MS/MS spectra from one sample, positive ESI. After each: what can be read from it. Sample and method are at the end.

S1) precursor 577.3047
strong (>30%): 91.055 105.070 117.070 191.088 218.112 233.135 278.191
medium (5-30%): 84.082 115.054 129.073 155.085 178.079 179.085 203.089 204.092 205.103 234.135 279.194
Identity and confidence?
Low-mass fragments fit 117.070 C9H9+, 91.055 C7H7+, 84.082 C5H10N+. Eluted at 2.7 min.

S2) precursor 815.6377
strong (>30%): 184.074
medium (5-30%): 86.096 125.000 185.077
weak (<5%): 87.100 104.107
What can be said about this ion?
A weak lead: PC 38:2, C46H88NO8P, [M+H]+. The selected precursor is its M+1 isotope peak. Eluted at 4.9 min.

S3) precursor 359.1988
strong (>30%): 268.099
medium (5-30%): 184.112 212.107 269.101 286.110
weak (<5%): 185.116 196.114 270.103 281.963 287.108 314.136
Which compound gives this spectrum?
Best ion formula, uncertain: C20H27N2O4+. Some main peaks are unassigned, so the spectrum may be mixed. Eluted at 2.9 min.

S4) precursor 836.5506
strong (>30%): 184.075
medium (5-30%): 79.054 [C6H7+] 81.070 [C6H9+] 86.097 [C5H12N+] 91.055 [C7H7+] 95.086 [C7H11+] 105.071 [C8H9+] 125.000 [C2H6O4P+] 651.537
weak (<5%): 85.101 [C6H13+] 93.071 98.985 117.070 185.079 341.306 652.544 653.549 654.558
What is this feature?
Best ion formula, uncertain: C46H79NO10P+. This scan alone may not settle the call. Eluted at 6.8 min.

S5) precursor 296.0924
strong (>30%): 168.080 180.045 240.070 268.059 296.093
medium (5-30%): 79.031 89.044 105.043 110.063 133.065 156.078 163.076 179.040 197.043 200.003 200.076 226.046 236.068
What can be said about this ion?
Unknown. Eluted at 2.3 min.

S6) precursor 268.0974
strong (>30%): 184.114 [C13H14N+ (loss of C3O3)] 212.108 [C14H14NO+ (loss of C2O2)] 268.100 [C16H14NO3+ (precursor)]
medium (5-30%): 91.055 [C7H7+ (loss of C9H7NO3)] 92.050 [C6H6N+ (loss of C10H8O3)] 95.049 [C6H7O+ (loss of C10H7NO2)] 116.058 117.062 121.102 123.080 150.961 157.090 167.069 182.093 185.119 205.157 213.110 216.961
What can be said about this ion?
Best ion formula, uncertain: C16H14NO3+. Eluted at 2.7 min.
Possible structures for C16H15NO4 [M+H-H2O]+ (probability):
Coumarin 343, O=C(O)c1cc2cc3c4c(c2oc1=O)CCCN4CCC3 0.46
none of these 0.54

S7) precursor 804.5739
strong (>30%): 184.075
medium (5-30%): 81.070 [C6H9+] 83.086 [C6H11+] 86.096 [C5H12N+] 95.085 [C7H11+] 102.055 [C4H8NO2+] 125.002 [C2H6O4P+] 605.549 606.554
weak (<5%): 79.054 [C6H7+] 85.100 93.070 109.102 111.118 121.105 185.079 385.267 603.532
Annotation?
Best ion formula, uncertain: C43H83NO10P+. Eluted at 6.8 min.
Possible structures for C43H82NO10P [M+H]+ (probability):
CCCCCCCCC=CCCCCCCCC(=O)OC(COC(=O)CCCCCCCCCCCCCCCCC)COP(=O)(O)OCCNCC(=O)O 0.15
none of these 0.85

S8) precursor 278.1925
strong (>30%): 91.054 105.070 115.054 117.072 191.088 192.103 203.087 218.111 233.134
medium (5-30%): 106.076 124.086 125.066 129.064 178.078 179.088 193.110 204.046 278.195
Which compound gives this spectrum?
Ion formula C20H24N+; adduct and structure open. Some main peaks are unassigned, so the spectrum may be mixed. Eluted at 3.1 min.

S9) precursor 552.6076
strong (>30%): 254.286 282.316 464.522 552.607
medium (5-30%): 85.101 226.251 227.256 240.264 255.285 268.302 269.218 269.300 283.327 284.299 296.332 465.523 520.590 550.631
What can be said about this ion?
Formula candidates: C37H78NO+ (score 0.50, explains 48%). Low-mass fragments fit 85.101 C6H13+. Eluted at 6.2 min.

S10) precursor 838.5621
strong (>30%): 184.075
medium (5-30%): 86.097 [C5H12N+] 125.000 185.078 651.538
weak (<5%): 79.054 81.071 91.054 93.070 95.087 105.070 119.087 652.542 653.552
Annotation?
Best ion formula, uncertain: C44H82NNaO10P+. Another ion of the same compound would help confirm this. Eluted at 6.3 min.

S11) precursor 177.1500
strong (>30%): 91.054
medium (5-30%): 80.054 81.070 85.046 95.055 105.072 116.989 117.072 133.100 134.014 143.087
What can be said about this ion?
Unassigned. Eluted at 2.5 min.

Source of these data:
Mass spectrometer: maXis
Run details: run type: blank
Study: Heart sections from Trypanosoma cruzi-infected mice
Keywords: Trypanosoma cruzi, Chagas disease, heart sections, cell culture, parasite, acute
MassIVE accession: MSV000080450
